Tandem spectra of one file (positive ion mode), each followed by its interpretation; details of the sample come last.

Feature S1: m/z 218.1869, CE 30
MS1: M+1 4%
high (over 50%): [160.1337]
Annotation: Tentative composition C10H24N3O2+. Estimated probability 0.63. Retention 6.2 min.
Assigned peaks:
  m/z 160.1337 C8H18NO2+

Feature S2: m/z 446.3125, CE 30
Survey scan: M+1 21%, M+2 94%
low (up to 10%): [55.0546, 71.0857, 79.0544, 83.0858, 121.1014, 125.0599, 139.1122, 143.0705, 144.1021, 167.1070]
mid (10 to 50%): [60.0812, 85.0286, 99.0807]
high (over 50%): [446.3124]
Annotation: A weak lead: CAR 16:1;O3, C23H43NO7, [M+H]+. Estimated probability 0.77. Retention 6.2 min.
Assigned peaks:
  m/z 55.0546 C4H7+
  m/z 60.0812 C3H10N+
  m/z 71.0857 C5H11+
  m/z 79.0544 C6H7+
  m/z 83.0858 C6H11+
  m/z 85.0286 C4H5O2+
  m/z 99.0807 C6H11O+
  m/z 121.1014 C9H13+
  m/z 125.0599 C7H9O2+
  m/z 139.1122 C9H15O+
  m/z 143.0705 C7H11O3+
  m/z 144.1021 C7H14NO2+
  m/z 167.1070 C10H15O2+
  m/z 446.3124 C23H44NO7+ precursor

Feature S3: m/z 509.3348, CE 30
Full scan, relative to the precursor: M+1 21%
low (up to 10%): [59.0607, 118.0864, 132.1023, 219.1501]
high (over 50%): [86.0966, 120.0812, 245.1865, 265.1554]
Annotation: [M+NH4]+ of C26H41N3O6; a weak lead is CCCCC(NC(=O)C(CC(C)C)NC(=O)C(Cc1ccccc1)NC(=O)OC(C)(C)C)C(=O)O or something close to it. Estimated probability 0.50. Retention 6.2 min.
Assigned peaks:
  m/z 86.0966 C5H12N+
  m/z 120.0812 C8H10N+
  m/z 219.1501 C13H19N2O+
  m/z 245.1865 C12H25N2O3+
  m/z 265.1554 C14H21N2O3+

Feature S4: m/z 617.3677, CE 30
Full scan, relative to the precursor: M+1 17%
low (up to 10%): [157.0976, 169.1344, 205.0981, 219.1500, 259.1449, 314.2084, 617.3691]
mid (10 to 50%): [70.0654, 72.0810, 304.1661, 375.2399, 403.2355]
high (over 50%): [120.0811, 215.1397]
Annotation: Tentative composition C31H49N6O7+. Estimated probability 0.55. Retention 6.3 min.
Assigned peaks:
  m/z 70.0654 C4H8N+
  m/z 72.0810 C4H10N+
  m/z 120.0811 C8H10N+
  m/z 157.0976 C7H13N2O2+
  m/z 215.1397 C10H19N2O3+
  m/z 219.1500 C13H19N2O+
  m/z 259.1449 C15H19N2O2+
  m/z 304.1661 C16H22N3O3+
  m/z 375.2399 C20H31N4O3+
  m/z 403.2355 C21H31N4O4+
  m/z 617.3691 C31H49N6O7+ precursor

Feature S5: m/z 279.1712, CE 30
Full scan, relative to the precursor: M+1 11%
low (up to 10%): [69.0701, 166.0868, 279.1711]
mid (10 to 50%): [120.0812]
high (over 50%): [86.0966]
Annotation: [M+H]+ of C15H22N2O3; a weak lead is H-Leu-Phe-OH, CC(C)CC(N)C(=O)NC(Cc1ccccc1)C(=O)O or something close to it. Estimated probability 0.53. Retention 6.3 min.
Assigned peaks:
  m/z 86.0966 C5H12N+
  m/z 120.0812 C8H10N+
  m/z 166.0868 C9H12NO2+
  m/z 279.1711 C15H23N2O3+ precursor
Structure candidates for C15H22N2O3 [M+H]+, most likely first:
  H-Leu-Phe-OH, CC(C)CC(N)C(=O)NC(Cc1ccccc1)C(=O)O, p=0.53
  H-Ile-Phe, CCC(C)C(N)C(=O)NC(Cc1ccccc1)C(=O)O, p=0.06
  other, p=0.41

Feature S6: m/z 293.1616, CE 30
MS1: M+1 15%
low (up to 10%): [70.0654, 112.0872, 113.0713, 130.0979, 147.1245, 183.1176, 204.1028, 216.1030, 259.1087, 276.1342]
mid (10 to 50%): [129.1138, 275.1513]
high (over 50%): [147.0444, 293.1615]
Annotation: [M+H]+ of C14H20N4O3; a weak lead is N=C(N)NCC(O)CCNC(=O)C=Cc1ccc(O)cc1 or something close to it. Estimated probability 0.51. Retention 6.4 min.
Assigned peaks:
  m/z 70.0654 C4H8N+
  m/z 112.0872 C5H10N3+
  m/z 113.0713 C5H9N2O+
  m/z 129.1138 C5H13N4+
  m/z 130.0979 C5H12N3O+
  m/z 147.0444 C9H7O2+
  m/z 147.1245 C5H15N4O+
  m/z 216.1030 C13H14NO2+
  m/z 275.1513 C14H19N4O2+
  m/z 276.1342 C14H18N3O3+
  m/z 293.1615 C14H21N4O3+ precursor
Structure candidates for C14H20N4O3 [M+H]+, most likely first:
  N=C(N)NCC(O)CCNC(=O)C=Cc1ccc(O)cc1, p=0.34
  NC(N)=NCCC(O)CNC(=O)C=Cc1ccc(O)cc1, p=0.16
  other, p=0.50

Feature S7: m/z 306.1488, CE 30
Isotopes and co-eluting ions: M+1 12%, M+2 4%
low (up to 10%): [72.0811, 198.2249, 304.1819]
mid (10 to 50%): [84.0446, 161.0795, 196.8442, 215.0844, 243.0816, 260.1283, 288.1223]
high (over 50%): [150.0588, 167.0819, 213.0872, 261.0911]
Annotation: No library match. Tentative formulas, best first: C12H24N3O4S+ (score 0.71, explains 58%). If right, neutral C12H23N3O4S, [M+H]+. If C12H24N3O4S+: main product ions: 261.0911 C10H17N2O4S+, 213.0872 C9H13N2O4+, 167.0819 C8H11N2O2+, 150.0588 C5H12NO2S+, 84.0446 C4H6NO+, 72.0811 C4H10N+. Losses from the precursor: C2H7N to 261.0911, C3H9NO2 to 215.0844. Retention 6.6 min.

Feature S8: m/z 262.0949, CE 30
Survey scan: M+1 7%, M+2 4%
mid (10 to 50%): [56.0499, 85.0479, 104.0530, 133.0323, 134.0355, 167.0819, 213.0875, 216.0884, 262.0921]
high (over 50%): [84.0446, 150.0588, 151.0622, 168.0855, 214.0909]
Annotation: [M+H]+ of C10H16N2O4S; a weak lead is PyroGlu-Met, CSCCC(NC(=O)C1CCC(=O)N1)C(=O)O or something close to it. The selected precursor is its M+1 isotope peak. Estimated probability 0.62. Retention 6.6 min.

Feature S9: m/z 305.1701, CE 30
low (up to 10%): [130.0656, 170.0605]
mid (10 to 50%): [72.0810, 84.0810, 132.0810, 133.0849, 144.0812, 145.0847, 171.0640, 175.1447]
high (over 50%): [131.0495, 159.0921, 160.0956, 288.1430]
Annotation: The ion is C16H22N3O3+. Likely class: Carboxylic acids and derivatives. The selected precursor is its M+1 isotope peak. Estimated probability 0.93. The spectrum may be mixed. Retention 6.6 min.

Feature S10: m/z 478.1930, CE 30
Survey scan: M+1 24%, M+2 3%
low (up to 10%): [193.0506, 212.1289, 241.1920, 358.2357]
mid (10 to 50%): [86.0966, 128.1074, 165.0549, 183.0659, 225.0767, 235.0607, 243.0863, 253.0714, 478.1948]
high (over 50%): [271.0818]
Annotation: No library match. No formula scored well. Fragments with one fitting formula: 128.1074 C7H14NO+, 86.0966 C5H12N+. Retention 6.7 min.

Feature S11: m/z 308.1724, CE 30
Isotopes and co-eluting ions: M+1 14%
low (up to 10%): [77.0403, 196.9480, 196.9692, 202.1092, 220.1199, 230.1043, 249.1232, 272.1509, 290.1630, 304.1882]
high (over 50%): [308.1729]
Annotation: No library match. No formula scored well. Losses from the precursor: 2 H2O to 272.1509. Retention 6.7 min.

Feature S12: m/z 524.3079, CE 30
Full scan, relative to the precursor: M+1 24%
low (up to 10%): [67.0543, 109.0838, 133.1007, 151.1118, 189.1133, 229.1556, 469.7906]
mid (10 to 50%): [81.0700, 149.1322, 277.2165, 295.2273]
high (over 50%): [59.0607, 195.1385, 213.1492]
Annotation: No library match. No formula scored well. Fragments with one fitting formula: 151.1118 C10H15O+, 81.0700 C6H9+, 67.0543 C5H7+, 59.0607 C2H7N2+. Retention 6.7 min.

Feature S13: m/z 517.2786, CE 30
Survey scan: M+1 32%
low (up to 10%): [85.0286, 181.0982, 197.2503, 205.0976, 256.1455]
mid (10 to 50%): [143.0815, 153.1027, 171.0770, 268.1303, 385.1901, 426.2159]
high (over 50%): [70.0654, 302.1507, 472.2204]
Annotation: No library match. Tentative formulas, best first: C25H37N6O6+ (score 0.18, explains 90%). Losses from the precursor: C2H7N to 472.2204, C3H9NO2 to 426.2159. Fragments with one fitting formula: 171.0770 C7H11N2O3+, 153.1027 C8H13N2O+, 143.0815 C6H11N2O2+, 85.0286 C4H5O2+, 70.0654 C4H8N+. Retention 6.8 min.

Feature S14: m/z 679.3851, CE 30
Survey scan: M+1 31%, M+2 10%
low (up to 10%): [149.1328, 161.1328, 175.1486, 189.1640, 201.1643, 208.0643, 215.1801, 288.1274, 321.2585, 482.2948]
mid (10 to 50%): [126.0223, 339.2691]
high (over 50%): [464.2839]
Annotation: Likely formula C32H55NO11S ([M+NH4]+, ion C32H59N2O11S+). Retention 6.8 min.

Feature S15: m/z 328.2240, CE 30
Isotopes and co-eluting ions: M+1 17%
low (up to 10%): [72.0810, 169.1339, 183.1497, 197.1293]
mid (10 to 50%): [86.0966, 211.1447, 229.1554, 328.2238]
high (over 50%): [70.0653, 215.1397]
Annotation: [M+H]+ of C16H29N3O4; a weak lead is CCC(C)C(NC(=O)C1CCCN1C(=O)C(N)C(C)C)C(=O)O or something close to it. Estimated probability 0.52. Retention 6.8 min.
Assigned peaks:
  m/z 70.0653 C4H8N+
  m/z 72.0810 C4H10N+
  m/z 86.0966 C5H12N+
  m/z 169.1339 C9H17N2O+
  m/z 183.1497 C10H19N2O+
  m/z 211.1447 C11H19N2O2+
  m/z 215.1397 C10H19N2O3+
  m/z 229.1554 C11H21N2O3+
  m/z 328.2238 C16H30N3O4+ precursor
Structure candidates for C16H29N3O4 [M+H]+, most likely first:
  Ile-Pro-Val, CCC(C)C(N)C(=O)N1CCCC1C(=O)NC(C(=O)O)C(C)C, p=0.28
  Leu-Pro-Val, CC(C)CC(N)C(=O)N1CCCC1C(=O)NC(C(=O)O)C(C)C, p=0.10
  CCC(C)C(NC(=O)C1CCCN1C(=O)C(N)C(C)C)C(=O)O, p=0.03
  other, p=0.59

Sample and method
Organism: Homo sapiens
Mass spectrometer: Thermo Q Exactive Plus Orbitrap
Method: HILIC, positive mode
Time: time point 11
Material: jejunum lumen supernatant
This injection: factor: Time point 11
Study: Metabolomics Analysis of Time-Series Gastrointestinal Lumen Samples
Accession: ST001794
